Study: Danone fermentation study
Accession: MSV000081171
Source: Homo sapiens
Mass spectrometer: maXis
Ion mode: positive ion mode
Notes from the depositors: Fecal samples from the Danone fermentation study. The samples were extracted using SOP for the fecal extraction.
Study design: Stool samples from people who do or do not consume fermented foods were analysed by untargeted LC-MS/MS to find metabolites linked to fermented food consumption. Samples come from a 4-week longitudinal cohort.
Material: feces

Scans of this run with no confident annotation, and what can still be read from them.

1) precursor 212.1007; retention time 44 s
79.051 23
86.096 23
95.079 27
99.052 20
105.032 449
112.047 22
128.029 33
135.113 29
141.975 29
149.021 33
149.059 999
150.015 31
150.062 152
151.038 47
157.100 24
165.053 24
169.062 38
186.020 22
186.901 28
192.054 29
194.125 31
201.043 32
[M+H]+ of C11H14O4, probably 2-(2-Hydroxyethoxy)ethyl benzoate, O=C(OCCOCCO)c1ccccc1. Likely class: Benzene and substituted derivatives. The selected precursor is its M+1 isotope peak.

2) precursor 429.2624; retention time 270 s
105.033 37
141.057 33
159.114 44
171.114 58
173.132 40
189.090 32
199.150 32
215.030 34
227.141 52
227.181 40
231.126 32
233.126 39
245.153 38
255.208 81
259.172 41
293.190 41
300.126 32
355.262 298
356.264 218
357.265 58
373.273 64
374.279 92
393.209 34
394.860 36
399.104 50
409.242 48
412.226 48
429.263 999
Best ion formula, uncertain: C24H38NaO5+. This ion alone may not settle the call.
Peak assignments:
  m/z 105.033 C7H5O+
  m/z 173.132 C13H17+
  m/z 189.090 C12H13O2+
  m/z 215.030 C10H8NaO4+
  m/z 227.141 C14H20NaO+
  m/z 245.153 C16H21O2+
  m/z 293.190 C21H25O+
  m/z 429.263 C24H38NaO5+ precursor

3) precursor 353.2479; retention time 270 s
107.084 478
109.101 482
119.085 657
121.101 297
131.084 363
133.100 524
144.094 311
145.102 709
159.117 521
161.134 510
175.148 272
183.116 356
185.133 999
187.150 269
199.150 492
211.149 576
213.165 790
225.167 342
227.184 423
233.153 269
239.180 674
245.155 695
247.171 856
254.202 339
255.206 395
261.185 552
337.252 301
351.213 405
The ion is C24H33O2+. Possibly formed in the source.

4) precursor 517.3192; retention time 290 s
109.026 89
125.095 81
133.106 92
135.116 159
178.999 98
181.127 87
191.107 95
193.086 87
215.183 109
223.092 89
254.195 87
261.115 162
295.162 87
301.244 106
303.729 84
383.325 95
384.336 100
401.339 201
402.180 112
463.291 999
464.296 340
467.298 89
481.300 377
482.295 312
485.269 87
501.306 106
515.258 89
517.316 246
Best ion formula, uncertain: C27H49O7S+.

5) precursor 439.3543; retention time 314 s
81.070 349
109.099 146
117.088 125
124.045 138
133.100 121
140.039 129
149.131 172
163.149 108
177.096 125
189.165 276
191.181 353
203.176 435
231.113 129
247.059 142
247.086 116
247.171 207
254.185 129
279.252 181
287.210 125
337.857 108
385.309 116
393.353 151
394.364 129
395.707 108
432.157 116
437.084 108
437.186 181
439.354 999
Best ion formula, uncertain: C28H48NaO2+.

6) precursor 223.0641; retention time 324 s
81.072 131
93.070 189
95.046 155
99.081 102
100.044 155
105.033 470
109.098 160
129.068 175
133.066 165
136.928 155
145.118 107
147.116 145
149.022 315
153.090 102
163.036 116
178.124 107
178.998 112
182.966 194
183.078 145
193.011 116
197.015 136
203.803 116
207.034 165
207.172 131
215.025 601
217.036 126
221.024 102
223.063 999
Fragments with one fitting formula: 93.070 C7H9+. No confident formula. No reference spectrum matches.

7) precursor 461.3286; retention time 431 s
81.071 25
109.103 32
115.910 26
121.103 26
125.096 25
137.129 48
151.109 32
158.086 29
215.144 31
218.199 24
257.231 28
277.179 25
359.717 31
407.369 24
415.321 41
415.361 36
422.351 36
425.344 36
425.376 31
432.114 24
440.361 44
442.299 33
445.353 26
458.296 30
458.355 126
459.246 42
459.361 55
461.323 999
Best ion formula, uncertain: C28H45O5+. This scan alone may not settle the call.

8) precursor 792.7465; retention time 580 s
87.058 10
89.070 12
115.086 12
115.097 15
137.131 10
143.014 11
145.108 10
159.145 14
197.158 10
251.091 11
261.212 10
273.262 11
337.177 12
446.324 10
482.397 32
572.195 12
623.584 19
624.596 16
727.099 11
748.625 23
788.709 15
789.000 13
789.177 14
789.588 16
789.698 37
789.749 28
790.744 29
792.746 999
Fragments with one fitting formula: 145.108 C5H13N4O+, 115.097 C4H11N4+, 115.086 C5H11N2O+, 89.070 C3H9N2O+. No confident formula. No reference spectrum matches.

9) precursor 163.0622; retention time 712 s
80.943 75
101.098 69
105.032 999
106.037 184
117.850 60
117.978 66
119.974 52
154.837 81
Best ion formula, uncertain: C7H7N4O+. This scan alone may not settle the call.

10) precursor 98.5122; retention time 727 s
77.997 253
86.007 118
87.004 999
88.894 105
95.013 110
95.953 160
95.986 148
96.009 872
No confident formula. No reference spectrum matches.
